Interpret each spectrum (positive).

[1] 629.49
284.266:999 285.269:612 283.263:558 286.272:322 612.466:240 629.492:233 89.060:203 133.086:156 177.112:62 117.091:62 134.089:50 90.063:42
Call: Small ions: 117.091 C6H13O2+, 89.060 C4H9O2+. Possible markers: 89.060 (polyethylene glycol unit). RT 8.3 min.

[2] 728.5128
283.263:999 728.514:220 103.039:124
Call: Small ions: 103.039 C4H7O3+. RT 8.2 min.

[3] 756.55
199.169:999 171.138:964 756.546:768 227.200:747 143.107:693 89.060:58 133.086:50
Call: Small ions: 89.060 C4H9O2+. RT 8.3 min.

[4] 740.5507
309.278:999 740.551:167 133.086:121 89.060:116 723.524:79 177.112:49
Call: Small ions: 89.060 C4H9O2+. RT 8.3 min.

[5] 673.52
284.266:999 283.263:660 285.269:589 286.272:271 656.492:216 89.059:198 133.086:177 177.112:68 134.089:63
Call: Small ions: 89.059 C4H9O2+. Possible markers: 89.059 (polyethylene glycol unit). RT 8.3 min.

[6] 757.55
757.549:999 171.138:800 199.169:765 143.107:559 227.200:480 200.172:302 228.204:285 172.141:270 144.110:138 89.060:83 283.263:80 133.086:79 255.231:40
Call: C38H78NO13+; most likely C38H74O13 as [M+NH4]+. No structure assigned. What was isolated is the M+1 isotope of that ion. Estimated probability 0.88. RT 8.3 min.

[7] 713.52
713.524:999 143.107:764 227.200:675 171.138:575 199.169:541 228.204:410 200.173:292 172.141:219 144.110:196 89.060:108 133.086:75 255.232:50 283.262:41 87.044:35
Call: Best ion formula, uncertain: C36H74NO12+. What was isolated is the M+1 isotope of that ion. Estimated probability 0.68. RT 8.3 min.

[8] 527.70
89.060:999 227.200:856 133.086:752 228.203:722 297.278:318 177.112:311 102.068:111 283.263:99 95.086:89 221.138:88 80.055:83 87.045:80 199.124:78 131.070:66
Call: Small ions: 95.086 C7H11+, 89.060 C4H9O2+, 87.045 C4H7O2+. Possible markers: 89.060 (polyethylene glycol unit). RT 8.3 min.

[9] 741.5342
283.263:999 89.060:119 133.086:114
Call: Small ions: 89.060 C4H9O2+. RT 8.2 min.

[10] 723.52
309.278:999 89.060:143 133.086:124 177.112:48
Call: Small ions: 89.060 C4H9O2+. RT 8.3 min.

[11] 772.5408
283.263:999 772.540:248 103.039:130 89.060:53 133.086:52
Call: Small ions: 103.039 C4H7O3+, 89.060 C4H9O2+. RT 8.1 min.

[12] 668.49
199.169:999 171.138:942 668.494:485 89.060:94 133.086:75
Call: Small ions: 89.060 C4H9O2+. RT 8.3 min.

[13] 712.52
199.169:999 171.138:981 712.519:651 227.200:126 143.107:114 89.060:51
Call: Small ions: 89.060 C4H9O2+. RT 8.3 min.

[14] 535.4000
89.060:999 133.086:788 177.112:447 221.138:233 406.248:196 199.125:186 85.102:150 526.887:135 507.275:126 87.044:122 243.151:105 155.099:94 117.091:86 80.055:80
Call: Small ions: 89.060 C4H9O2+, 87.044 C4H7O2+, 85.102 C6H13+. Possible markers: 89.060 (polyethylene glycol unit). RT 8.4 min.

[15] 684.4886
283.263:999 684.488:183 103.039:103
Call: Small ions: 103.039 C4H7O3+. RT 8.2 min.

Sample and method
Source: Homo sapiens
MS platform: Q Exactive
Material: feces
Method: Q Exactive
Project: AMG SeedGrant
Keywords: fecal, American gut, uk gut
Repository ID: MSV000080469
